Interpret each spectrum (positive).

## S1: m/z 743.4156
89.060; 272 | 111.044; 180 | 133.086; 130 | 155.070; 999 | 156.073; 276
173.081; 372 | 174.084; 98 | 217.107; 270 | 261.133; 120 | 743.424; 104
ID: Low-mass fragments fit 89.060 C4H9O2+. RT = 4.3 min

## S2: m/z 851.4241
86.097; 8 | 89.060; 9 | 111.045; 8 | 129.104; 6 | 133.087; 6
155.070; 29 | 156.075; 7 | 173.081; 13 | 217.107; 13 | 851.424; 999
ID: Low-mass fragments fit 89.060 C4H9O2+, 86.097 C5H12N+. RT = 4.4 min

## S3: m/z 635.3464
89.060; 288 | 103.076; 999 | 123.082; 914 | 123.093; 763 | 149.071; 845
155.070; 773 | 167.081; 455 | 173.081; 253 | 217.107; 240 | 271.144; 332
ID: Low-mass fragments fit 103.076 C5H11O2+, 89.060 C4H9O2+. RT = 6.4 min

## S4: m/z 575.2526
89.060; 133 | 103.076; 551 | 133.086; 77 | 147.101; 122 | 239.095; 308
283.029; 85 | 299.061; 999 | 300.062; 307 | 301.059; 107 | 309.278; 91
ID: Low-mass fragments fit 103.076 C5H11O2+, 89.060 C4H9O2+. RT = 7.9 min

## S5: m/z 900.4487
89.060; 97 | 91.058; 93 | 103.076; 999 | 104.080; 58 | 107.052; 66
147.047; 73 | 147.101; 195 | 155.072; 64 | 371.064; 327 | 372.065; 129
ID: Low-mass fragments fit 103.076 C5H11O2+, 89.060 C4H9O2+. RT = 8.3 min

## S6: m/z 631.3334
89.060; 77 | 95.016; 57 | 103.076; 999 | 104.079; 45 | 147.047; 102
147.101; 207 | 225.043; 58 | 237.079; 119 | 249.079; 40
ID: Low-mass fragments fit 103.076 C5H11O2+, 89.060 C4H9O2+. RT = 8.6 min

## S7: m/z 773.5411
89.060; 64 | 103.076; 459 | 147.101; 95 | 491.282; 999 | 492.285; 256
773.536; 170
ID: Low-mass fragments fit 103.076 C5H11O2+, 89.060 C4H9O2+. RT = 9.2 min

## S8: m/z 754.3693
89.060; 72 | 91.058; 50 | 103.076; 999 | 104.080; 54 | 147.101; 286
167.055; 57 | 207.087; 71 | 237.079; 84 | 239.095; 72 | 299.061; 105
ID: Low-mass fragments fit 103.076 C5H11O2+, 89.060 C4H9O2+. RT = 9.8 min

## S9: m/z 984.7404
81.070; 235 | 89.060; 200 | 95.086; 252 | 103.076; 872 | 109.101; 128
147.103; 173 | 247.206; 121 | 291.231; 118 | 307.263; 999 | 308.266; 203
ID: Low-mass fragments fit 109.101 C8H13+, 103.076 C5H11O2+, 95.086 C7H11+, 89.060 C4H9O2+, 81.070 C6H9+. RT = 10.2 min

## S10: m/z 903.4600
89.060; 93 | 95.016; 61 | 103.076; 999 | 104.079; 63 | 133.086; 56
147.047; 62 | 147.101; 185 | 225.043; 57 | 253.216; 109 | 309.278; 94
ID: Low-mass fragments fit 103.076 C5H11O2+, 89.060 C4H9O2+. RT = 10.6 min

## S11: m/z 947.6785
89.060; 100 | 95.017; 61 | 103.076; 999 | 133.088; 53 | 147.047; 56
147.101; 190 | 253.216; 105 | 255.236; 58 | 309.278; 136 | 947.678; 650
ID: Low-mass fragments fit 103.076 C5H11O2+, 89.060 C4H9O2+. RT = 10.7 min

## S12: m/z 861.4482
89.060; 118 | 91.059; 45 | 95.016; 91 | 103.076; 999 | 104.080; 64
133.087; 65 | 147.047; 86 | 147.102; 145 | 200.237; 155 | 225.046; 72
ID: Low-mass fragments fit 103.076 C5H11O2+, 89.060 C4H9O2+. RT = 10.8 min

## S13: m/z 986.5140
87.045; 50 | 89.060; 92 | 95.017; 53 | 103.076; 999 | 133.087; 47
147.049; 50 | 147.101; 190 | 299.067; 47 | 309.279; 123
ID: Low-mass fragments fit 103.076 C5H11O2+, 89.060 C4H9O2+. RT = 10.8 min

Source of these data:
Organism or sample type: Homo sapiens
Instrument: Q Exactive
Study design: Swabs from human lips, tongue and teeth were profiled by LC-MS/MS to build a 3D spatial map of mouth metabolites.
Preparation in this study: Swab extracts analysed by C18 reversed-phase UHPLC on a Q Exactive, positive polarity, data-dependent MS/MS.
Method: C18 RP-UHPLC, Q Exactive, positive mode
Material: mouth swab
Data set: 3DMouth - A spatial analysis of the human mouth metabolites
